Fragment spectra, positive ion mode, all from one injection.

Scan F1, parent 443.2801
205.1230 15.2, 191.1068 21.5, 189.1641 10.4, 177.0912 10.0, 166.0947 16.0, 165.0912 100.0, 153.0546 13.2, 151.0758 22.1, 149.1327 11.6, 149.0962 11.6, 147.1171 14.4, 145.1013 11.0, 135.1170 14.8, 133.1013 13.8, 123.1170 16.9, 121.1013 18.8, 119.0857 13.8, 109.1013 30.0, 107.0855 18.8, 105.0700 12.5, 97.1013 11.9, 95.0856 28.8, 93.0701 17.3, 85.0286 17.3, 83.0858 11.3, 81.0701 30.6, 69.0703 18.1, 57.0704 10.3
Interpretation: Ranked ion formulas (unconfirmed): C27H39O5+ (96% of fragment height). Assuming C27H39O5+: fragment formulas: 205.1230 C13H17O2+, 191.1068 C12H15O2+, 189.1641 C14H21+, 177.0912 C11H13O2+, 165.0912 C10H13O2+, 153.0546 C8H9O3+, 151.0758 C9H11O2+, 149.1327 C11H17+, 149.0962 C10H13O+, 147.1171 C11H15+, 145.1013 C11H13+, 135.1170 C10H15+, 133.1013 C10H13+, 123.1170 C9H15+, 119.0857 C9H11+, 109.1013 C8H13+, 107.0855 C8H11+, 105.0700 C8H9+, 97.1013 C7H13+, 95.0856 C7H11+, 93.0701 C7H9+, 85.0286 C4H5O2+, 83.0858 C6H11+, 81.0701 C6H9+, 69.0703 C5H9+, 57.0704 C4H9+. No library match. It comes off at 364 s.

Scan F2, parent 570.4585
371.2278 13.2 <C16H35O9+ loss of C13H29N>, 313.2739 21.0 <C19H37O3+>, 177.1120 12.3 <C8H17O4+>, 145.0861 32.0 <C7H13O3+>, 133.0860 56.0 <C6H13O3+>, 125.0963 6.8 <C8H13O+>, 121.1013 4.6, 119.0857 4.3 <C9H11+>, 109.1014 6.2 <C8H13+>, 95.0857 6.0 <C7H11+>, 93.0700 4.3 <C7H9+>, 90.0631 5.3, 89.0598 100.0 <C4H9O2+>, 87.0442 5.1 <C4H7O2+>, 81.0701 8.7 <C6H9+>, 71.0859 5.3 <C5H11+>, 57.0704 5.1 <C4H9+>
Interpretation: Tentative composition C29H64NO9+. Estimated probability 0.58. It comes off at 364 s.

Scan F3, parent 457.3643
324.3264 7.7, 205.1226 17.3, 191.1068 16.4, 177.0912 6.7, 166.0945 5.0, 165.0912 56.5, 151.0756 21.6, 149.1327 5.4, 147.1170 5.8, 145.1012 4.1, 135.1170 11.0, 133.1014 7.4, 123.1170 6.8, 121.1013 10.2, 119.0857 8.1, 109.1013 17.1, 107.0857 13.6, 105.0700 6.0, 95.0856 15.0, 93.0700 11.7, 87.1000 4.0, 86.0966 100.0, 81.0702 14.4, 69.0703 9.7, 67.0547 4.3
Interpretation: Ranked ion formulas (unconfirmed): C25H49N2O5+ (100% of fragment height). Assuming C25H49N2O5+: main product ions: 324.3264 C21H42NO+, 205.1226 C13H17O2+, 191.1068 C12H15O2+, 177.0912 C11H13O2+, 165.0912 C10H13O2+, 151.0756 C9H11O2+, 149.1327 C11H17+, 147.1170 C11H15+, 145.1012 C11H13+, 135.1170 C10H15+, 133.1014 C10H13+, 123.1170 C9H15+, 119.0857 C9H11+, 109.1013 C8H13+, 107.0857 C8H11+, 105.0700 C8H9+, 95.0856 C7H11+, 93.0700 C7H9+, 86.0966 C5H12N+, 81.0702 C6H9+, 69.0703 C5H9+, 67.0547 C5H7+. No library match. It comes off at 368 s.

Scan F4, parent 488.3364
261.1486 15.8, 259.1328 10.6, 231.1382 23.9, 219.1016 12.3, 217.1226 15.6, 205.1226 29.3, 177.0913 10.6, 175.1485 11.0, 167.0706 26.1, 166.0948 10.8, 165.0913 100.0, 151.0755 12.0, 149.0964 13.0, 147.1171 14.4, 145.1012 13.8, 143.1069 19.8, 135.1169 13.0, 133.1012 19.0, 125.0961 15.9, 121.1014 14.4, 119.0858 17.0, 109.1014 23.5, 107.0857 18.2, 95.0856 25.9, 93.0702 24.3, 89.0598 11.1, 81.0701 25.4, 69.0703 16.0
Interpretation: By mass alone: 167.0706 C9H11O3+, 165.0913 C10H13O2+, 151.0755 C9H11O2+, 149.0964 C10H13O+, 147.1171 C11H15+, 145.1012 C11H13+, 143.1069 C8H15O2+, 135.1169 C10H15+, 133.1012 C10H13+, 125.0961 C8H13O+, 119.0858 C9H11+, 109.1014 C8H13+, 107.0857 C8H11+, 95.0856 C7H11+, 93.0702 C7H9+, 89.0598 C4H9O2+, 81.0701 C6H9+, 69.0703 C5H9+. Ranked ion formulas (unconfirmed): C29H46NO5+ (100% of fragment height). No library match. It comes off at 369 s.

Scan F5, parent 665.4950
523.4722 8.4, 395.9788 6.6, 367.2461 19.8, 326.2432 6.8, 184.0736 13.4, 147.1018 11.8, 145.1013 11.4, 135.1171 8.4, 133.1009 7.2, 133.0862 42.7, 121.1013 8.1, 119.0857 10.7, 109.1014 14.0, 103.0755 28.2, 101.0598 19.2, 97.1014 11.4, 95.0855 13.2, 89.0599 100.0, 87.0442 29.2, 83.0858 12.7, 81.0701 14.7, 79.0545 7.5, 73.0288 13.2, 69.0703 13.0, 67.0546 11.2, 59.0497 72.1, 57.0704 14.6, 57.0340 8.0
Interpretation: By mass alone: 147.1018 C7H15O3+, 145.1013 C11H13+, 135.1171 C10H15+, 133.1009 C10H13+, 133.0862 C6H13O3+, 119.0857 C9H11+, 109.1014 C8H13+, 103.0755 C5H11O2+, 101.0598 C5H9O2+, 97.1014 C7H13+, 95.0855 C7H11+, 89.0599 C4H9O2+, 87.0442 C4H7O2+, 83.0858 C6H11+, 81.0701 C6H9+, 79.0545 C6H7+, 73.0288 C3H5O2+, 69.0703 C5H9+, 67.0546 C5H7+, 59.0497 C3H7O+, 57.0704 C4H9+, 57.0340 C3H5O+. Often a marker: 133.0862 (polyethylene glycol unit), 89.0599 (polyethylene glycol unit); isomers are possible. Ranked ion formulas (unconfirmed): C34H69N2O10+ (95% of fragment height). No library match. It comes off at 373 s.

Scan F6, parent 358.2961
277.2165 11.0 <C18H29O2+ loss of C2H11NO2>, 245.0810 6.7, 241.1802 6.7 <C14H25O3+ loss of C6H15NO>, 203.1280 7.3 <C10H19O4+ loss of C10H21N>, 177.1273 8.8 <C12H17O+ loss of C8H23NO3>, 163.0755 100.0 <C10H11O2+ loss of C10H29NO2>, 161.1327 6.4 <C12H17+ loss of C8H23NO4>, 159.1170 8.3 <C12H15+ loss of C8H25NO4>, 151.1121 7.7 <C10H15O+>, 149.1328 8.7 <C11H17+>, 135.1170 12.2 <C10H15+>, 133.1014 7.5 <C10H13+>, 125.0961 9.4 <C8H13O+>, 121.1013 8.7, 109.1013 10.1 <C8H13+>, 107.0856 10.9 <C8H11+>, 105.0336 30.2 <C7H5O+>, 99.0805 10.0 <C6H11O+>, 97.1013 6.9 <C7H13+>, 95.0856 12.9 <C7H11+>, 93.0700 13.5 <C7H9+>, 83.0857 9.4 <C6H11+>, 81.0701 20.9 <C6H9+>, 79.0545 7.5 <C6H7+>, 71.0859 17.6 <C5H11+>, 71.0495 19.2 <C4H7O+>, 69.0703 5.9 <C5H9+>, 67.0547 13.4 <C5H7+>
Interpretation: Tentative composition C20H40NO4+. Estimated probability 0.78. It comes off at 375 s.

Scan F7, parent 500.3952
433.3322 17.5 <C27H45O4+ loss of CH9NO2>, 303.2325 10.8, 203.1279 78.0 <C10H19O4+>, 185.1171 14.8 <C10H17O3+>, 163.1121 11.9 <C11H15O+>, 153.0911 19.3 <C9H13O2+>, 147.1171 11.3 <C11H15+>, 135.1170 13.9 <C10H15+>, 135.0806 25.6 <C9H11O+>, 133.1012 13.2 <C10H13+>, 125.0963 90.6 <C8H13O+>, 121.1013 17.9, 119.0857 11.9 <C9H11+>, 116.0707 11.6, 111.0806 9.6 <C7H11O+>, 109.1012 12.8 <C8H13+>, 107.0856 39.4 <C8H11+>, 99.0806 72.7 <C6H11O+>, 98.9842 10.5, 97.1013 52.9 <C7H13+>, 95.0856 21.6 <C7H11+>, 93.0701 13.2 <C7H9+>, 83.0857 20.4 <C6H11+>, 81.0701 30.1 <C6H9+>, 79.0545 12.8 <C6H7+>, 71.0859 100.0 <C5H11+>, 67.0546 16.7 <C5H7+>, 55.0548 16.5 <C4H7+>
Interpretation: Tentative composition C28H54NO6+. The call may need more than this one scan. Estimated probability 0.78. It comes off at 376 s.

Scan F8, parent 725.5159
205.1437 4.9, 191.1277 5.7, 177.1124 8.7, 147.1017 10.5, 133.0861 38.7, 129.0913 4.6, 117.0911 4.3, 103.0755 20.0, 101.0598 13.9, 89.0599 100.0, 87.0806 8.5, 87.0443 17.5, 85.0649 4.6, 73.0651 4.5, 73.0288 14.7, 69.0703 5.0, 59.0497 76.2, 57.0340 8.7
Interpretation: By mass alone: 147.1017 C7H15O3+, 133.0861 C6H13O3+, 103.0755 C5H11O2+, 101.0598 C5H9O2+, 89.0599 C4H9O2+, 87.0806 C5H11O+, 87.0443 C4H7O2+, 73.0288 C3H5O2+, 59.0497 C3H7O+, 57.0340 C3H5O+. Often a marker: 133.0861 (polyethylene glycol unit), 89.0599 (polyethylene glycol unit); isomers are possible. No formula scored well. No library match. It comes off at 378 s.

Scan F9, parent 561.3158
561.3164 14.3 <precursor>, 530.5609 5.2, 442.8392 5.7, 418.2418 6.7, 417.2378 35.5 <C19H39NaO6P+ loss of C7H12O3>, 399.8926 6.0, 399.2270 7.6 <C19H37NaO5P+ loss of C7H14O4>, 321.0713 19.0 <C10H19NaO8P+>, 265.0995 5.8, 265.0451 14.1 <C7H15NaO7P+>, 247.0344 32.2 <C7H13NaO6P+>, 176.9924 95.7 <C3H7NaO5P+>, 146.0894 6.8, 145.0861 100.0 <C7H13O3+>, 120.9662 8.9, 107.0855 6.7 <C8H11+>, 104.1071 9.7, 95.0856 9.6 <C7H11+>, 93.0699 5.7 <C7H9+>, 89.0597 7.4 <C4H9O2+>, 83.0857 5.1 <C6H11+>, 81.0702 7.1 <C6H9+>, 71.0495 17.4 <C4H7O+>, 69.0703 6.5 <C5H9+>, 67.0547 5.4 <C5H7+>, 59.0496 9.5 <C3H7O+>, 57.0340 6.3 <C3H5O+>, 55.0548 5.2 <C4H7+>
Interpretation: Tentative composition C26H51NaO9P+. It comes off at 384 s.

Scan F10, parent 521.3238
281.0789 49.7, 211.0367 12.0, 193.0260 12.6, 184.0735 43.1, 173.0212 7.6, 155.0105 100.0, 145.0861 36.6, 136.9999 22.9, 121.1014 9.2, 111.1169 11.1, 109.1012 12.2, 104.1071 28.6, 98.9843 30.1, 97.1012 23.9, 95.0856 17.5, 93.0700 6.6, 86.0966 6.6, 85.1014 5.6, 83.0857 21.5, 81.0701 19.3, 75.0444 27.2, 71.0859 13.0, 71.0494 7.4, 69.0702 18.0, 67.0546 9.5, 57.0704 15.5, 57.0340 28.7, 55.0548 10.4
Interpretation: By mass alone: 145.0861 C7H13O3+, 111.1169 C8H15+, 109.1012 C8H13+, 104.1071 C5H14NO+, 97.1012 C7H13+, 95.0856 C7H11+, 93.0700 C7H9+, 86.0966 C5H12N+, 85.1014 C6H13+, 83.0857 C6H11+, 81.0701 C6H9+, 75.0444 C3H7O2+, 71.0859 C5H11+, 71.0494 C4H7O+, 69.0702 C5H9+, 67.0546 C5H7+, 57.0704 C4H9+, 57.0340 C3H5O+. Often a marker: 104.1071 (choline); isomers are possible. No formula scored well. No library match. It comes off at 385 s.

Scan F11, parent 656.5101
277.2164 59.3 <C18H29O2+>, 195.1382 21.7 <C12H19O2+>, 149.1328 19.6 <C11H17+>, 147.1169 27.3 <C11H15+>, 135.1170 27.4 <C10H15+>, 133.1013 37.4 <C10H13+>, 133.0861 37.3, 125.0962 26.0 <C8H13O+>, 121.1012 36.0, 119.0857 25.2 <C9H11+>, 109.1013 42.6 <C8H13+>, 107.0858 28.1 <C8H11+>, 101.0598 19.5 <C5H9O2+>, 99.0805 25.2 <C6H11O+>, 97.1013 26.9 <C7H13+>, 95.0856 66.6 <C7H11+>, 93.0700 31.9 <C7H9+>, 89.0599 100.0, 87.0442 21.0 <C4H7O2+>, 85.0650 18.9 <C5H9O+>, 83.0857 27.7 <C6H11+>, 81.0701 59.6 <C6H9+>, 79.0545 27.5 <C6H7+>, 71.0859 28.6 <C5H11+>, 67.0546 53.6 <C5H7+>, 59.0497 89.9 <C3H7O+>, 57.0704 16.8 <C4H9+>, 55.0548 17.4 <C4H7+>
Interpretation: C37H70NO8+; most likely C37H66O8 as [M+NH4]+. No structure assigned. Estimated probability 0.71. It comes off at 388 s.

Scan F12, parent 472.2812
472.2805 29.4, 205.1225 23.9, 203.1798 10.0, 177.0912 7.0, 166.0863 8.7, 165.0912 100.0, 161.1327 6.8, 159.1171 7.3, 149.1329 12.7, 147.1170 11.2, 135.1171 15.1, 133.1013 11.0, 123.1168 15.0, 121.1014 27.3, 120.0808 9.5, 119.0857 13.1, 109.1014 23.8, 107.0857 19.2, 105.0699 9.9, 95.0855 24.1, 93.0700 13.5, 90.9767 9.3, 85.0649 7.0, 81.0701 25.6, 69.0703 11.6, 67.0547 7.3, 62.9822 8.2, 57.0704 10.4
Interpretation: Ranked ion formulas (unconfirmed): C26H38N3O5+ (96% of fragment height). The first would be C26H37N3O5 as [M+H]+. Assuming C26H38N3O5+: fragments: 205.1225 C13H17O2+, 203.1798 C15H23+, 177.0912 C11H13O2+, 166.0863 C9H12NO2+, 165.0912 C10H13O2+, 161.1327 C12H17+, 159.1171 C12H15+, 149.1329 C11H17+, 147.1170 C11H15+, 135.1171 C10H15+, 133.1013 C10H13+, 123.1168 C9H15+, 120.0808 C8H10N+, 119.0857 C9H11+, 109.1014 C8H13+, 107.0857 C8H11+, 105.0699 C8H9+, 95.0855 C7H11+, 93.0700 C7H9+, 85.0649 C5H9O+, 81.0701 C6H9+, 69.0703 C5H9+, 67.0547 C5H7+, 57.0704 C4H9+. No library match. It comes off at 389 s.

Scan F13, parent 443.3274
217.1953 5.9 <C16H25+>, 205.0974 36.4 <C11H13N2O2+>, 189.1640 5.9 <C14H21+>, 189.0741 11.7, 188.0708 100.0 <C11H10NO2+>, 177.1639 6.1 <C13H21+>, 175.1483 7.9 <C13H19+>, 165.0912 14.2 <C10H13O2+>, 163.1483 8.3 <C12H19+>, 161.1325 8.4 <C12H17+>, 159.0919 40.7 <C10H11N2+>, 149.1326 14.4 <C11H17+>, 147.1170 10.2 <C11H15+>, 146.0602 16.7 <C9H8NO+>, 137.1327 6.0 <C10H17+>, 135.1170 17.9 <C10H15+>, 133.1014 9.0 <C10H13+>, 130.0655 6.5 <C9H8N+>, 123.1170 12.5 <C9H15+>, 121.1013 14.8, 119.0857 8.9 <C9H11+>, 109.1013 28.9 <C8H13+>, 107.0856 15.8 <C8H11+>, 95.0856 24.7 <C7H11+>, 93.0700 10.2 <C7H9+>, 83.0858 7.0 <C6H11+>, 81.0701 24.6 <C6H9+>, 69.0703 10.2 <C5H9+>
Interpretation: [M+H]+ of C27H42N2O3; probably C16:0 N-Acyl Tryptophan, CCCCCCCCCCCCCCCC(=O)NC(Cc1c[nH]c2ccccc12)C(=O)O or a near isomer. This scan alone may not settle the call. Estimated probability 0.81. It comes off at 391 s.
Structure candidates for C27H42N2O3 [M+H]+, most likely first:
- C16:0 N-Acyl Tryptophan, CCCCCCCCCCCCCCCC(=O)NC(Cc1c[nH]c2ccccc12)C(=O)O, p=81%
- none of these, p=19%

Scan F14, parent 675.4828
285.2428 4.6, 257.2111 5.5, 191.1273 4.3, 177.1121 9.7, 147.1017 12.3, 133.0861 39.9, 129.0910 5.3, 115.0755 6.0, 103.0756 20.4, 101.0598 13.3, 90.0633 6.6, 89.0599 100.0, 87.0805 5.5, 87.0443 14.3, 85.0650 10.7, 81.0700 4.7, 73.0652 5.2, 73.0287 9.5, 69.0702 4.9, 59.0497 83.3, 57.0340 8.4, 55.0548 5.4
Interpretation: By mass alone: 147.1017 C7H15O3+, 133.0861 C6H13O3+, 129.0910 C7H13O2+, 115.0755 C6H11O2+, 103.0756 C5H11O2+, 101.0598 C5H9O2+, 89.0599 C4H9O2+, 87.0805 C5H11O+, 87.0443 C4H7O2+, 85.0650 C5H9O+, 73.0652 C4H9O+, 73.0287 C3H5O2+, 59.0497 C3H7O+, 57.0340 C3H5O+, 55.0548 C4H7+. Often a marker: 133.0861 (polyethylene glycol unit), 89.0599 (polyethylene glycol unit); isomers are possible. Ranked ion formulas (unconfirmed): C40H67O8+ (97% of fragment height). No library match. It comes off at 395 s.

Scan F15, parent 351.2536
351.2532 37.2 <precursor>, 320.2306 27.1, 319.2270 86.9 <C20H31O3+ loss of CH4O>, 235.1695 87.7 <C15H23O2+ loss of C6H12O2>, 203.1279 64.1 <C10H19O4+ loss of C11H16>, 193.1225 100.0 <C12H17O2+ loss of C9H18O2>, 153.0911 20.9 <C9H13O2+ loss of C12H22O2>, 151.0967 97.9 <C6H15O4+>, 135.0804 32.1 <C9H11O+>, 133.0860 20.9, 125.0962 79.0 <C8H13O+>, 109.1014 23.2 <C8H13+>, 107.0857 45.3 <C8H11+>, 97.1013 41.9 <C7H13+>, 95.0856 14.2 <C7H11+>, 93.0700 20.7 <C7H9+>, 90.9768 16.9, 89.0599 80.9, 85.0650 17.9 <C5H9O+>, 83.0858 16.5 <C6H11+>, 81.0701 29.9 <C6H9+>, 80.9482 14.1, 79.0545 21.7 <C6H7+>, 71.0859 12.7 <C5H11+>, 69.0703 12.9 <C5H9+>, 67.0547 22.5 <C5H7+>, 57.0704 31.6 <C4H9+>, 55.0548 12.0 <C4H7+>
Interpretation: C21H35O4+; most likely C21H34O4 as [M+H]+. No structure assigned. This scan alone may not settle the call. Estimated probability 0.77. It comes off at 399 s.

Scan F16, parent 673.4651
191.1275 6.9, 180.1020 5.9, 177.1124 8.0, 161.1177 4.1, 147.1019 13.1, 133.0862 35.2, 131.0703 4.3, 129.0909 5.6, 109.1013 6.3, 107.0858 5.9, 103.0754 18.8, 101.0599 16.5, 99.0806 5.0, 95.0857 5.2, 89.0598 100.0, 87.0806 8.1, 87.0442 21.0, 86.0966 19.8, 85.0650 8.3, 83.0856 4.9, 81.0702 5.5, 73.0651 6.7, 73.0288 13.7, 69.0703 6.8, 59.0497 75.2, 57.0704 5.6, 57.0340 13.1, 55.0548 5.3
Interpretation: By mass alone: 147.1019 C7H15O3+, 133.0862 C6H13O3+, 129.0909 C7H13O2+, 109.1013 C8H13+, 107.0858 C8H11+, 103.0754 C5H11O2+, 101.0599 C5H9O2+, 99.0806 C6H11O+, 95.0857 C7H11+, 89.0598 C4H9O2+, 87.0806 C5H11O+, 87.0442 C4H7O2+, 86.0966 C5H12N+, 85.0650 C5H9O+, 81.0702 C6H9+, 73.0651 C4H9O+, 73.0288 C3H5O2+, 69.0703 C5H9+, 59.0497 C3H7O+, 57.0704 C4H9+, 57.0340 C3H5O+. Often a marker: 133.0862 (polyethylene glycol unit), 89.0598 (polyethylene glycol unit), 86.0966 (leucine or isoleucine immonium); isomers are possible. Ranked ion formulas (unconfirmed): C35H65N2O10+ (97% of fragment height). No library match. It comes off at 401 s.

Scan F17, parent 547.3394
281.0791 45.4 <C10H18O7P+>, 225.0535 9.7 <C7H14O6P+>, 211.0363 19.3 <C6H12O6P+>, 193.0264 10.7 <C6H10O5P+>, 177.0550 9.6 <C10H9O3+>, 155.0105 100.0 <C3H8O5P+>, 145.1013 8.6 <C11H13+>, 145.0861 65.1 <C7H13O3+>, 136.9999 21.7 <C3H6O4P+>, 133.1012 16.4 <C10H13+>, 121.1016 9.1, 119.0857 18.2 <C9H11+>, 109.1013 24.2 <C8H13+>, 107.0857 11.9 <C8H11+>, 98.9842 14.9 <H4O4P+>, 97.1012 11.4 <C7H13+>, 95.0857 42.7 <C7H11+>, 83.0857 13.3 <C6H11+>, 81.0702 35.1 <C6H9+>, 79.0545 10.2 <C6H7+>, 72.0216 8.1, 71.0495 11.7 <C4H7O+>, 69.0702 28.7 <C5H9+>, 67.0547 20.8 <C5H7+>, 63.8966 7.9, 57.0704 12.3 <C4H9+>, 57.0340 15.1 <C3H5O+>, 55.0548 13.1 <C4H7+>
Interpretation: C28H52O8P+; most likely C28H51O8P as [M+H]+. No structure assigned. Likely class: Glycerophospholipids. Estimated probability 0.81. It comes off at 402 s.

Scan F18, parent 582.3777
281.0786 12.4 <C10H18O7P+>, 155.0106 12.4 <C3H8O5P+>, 146.0894 7.0, 145.0861 100.0 <C7H13O3+>, 119.0856 4.4 <C9H11+>, 109.1013 5.4 <C8H13+>, 95.0856 6.9 <C7H11+>, 89.0599 5.9 <C4H9O2+>, 81.0701 6.5 <C6H9+>, 71.0495 11.5 <C4H7O+>
Interpretation: Tentative composition C28H57NO9P+. Likely class: Glycerophospholipids. Estimated probability 0.66. It comes off at 403 s.

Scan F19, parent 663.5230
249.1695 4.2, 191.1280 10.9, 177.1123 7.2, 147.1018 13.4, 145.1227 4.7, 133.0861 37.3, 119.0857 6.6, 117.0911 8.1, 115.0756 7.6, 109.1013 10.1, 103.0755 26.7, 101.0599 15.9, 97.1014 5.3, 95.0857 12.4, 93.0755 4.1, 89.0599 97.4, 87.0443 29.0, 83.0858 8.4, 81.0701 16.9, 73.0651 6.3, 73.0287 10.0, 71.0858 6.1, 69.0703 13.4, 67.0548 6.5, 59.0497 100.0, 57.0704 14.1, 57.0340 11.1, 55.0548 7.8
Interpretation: By mass alone: 147.1018 C7H15O3+, 133.0861 C6H13O3+, 119.0857 C9H11+, 117.0911 C6H13O2+, 115.0756 C6H11O2+, 109.1013 C8H13+, 103.0755 C5H11O2+, 101.0599 C5H9O2+, 97.1014 C7H13+, 95.0857 C7H11+, 89.0599 C4H9O2+, 87.0443 C4H7O2+, 83.0858 C6H11+, 81.0701 C6H9+, 73.0651 C4H9O+, 73.0287 C3H5O2+, 71.0858 C5H11+, 69.0703 C5H9+, 67.0548 C5H7+, 59.0497 C3H7O+, 57.0704 C4H9+, 57.0340 C3H5O+, 55.0548 C4H7+. Often a marker: 133.0861 (polyethylene glycol unit), 89.0599 (polyethylene glycol unit); isomers are possible. No formula scored well. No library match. It comes off at 404 s.

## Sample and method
Organism: Mus musculus
Acquired on: Q Exactive
Sample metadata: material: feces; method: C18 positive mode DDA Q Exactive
Title: Maternal Infant Mouse Antibiotics
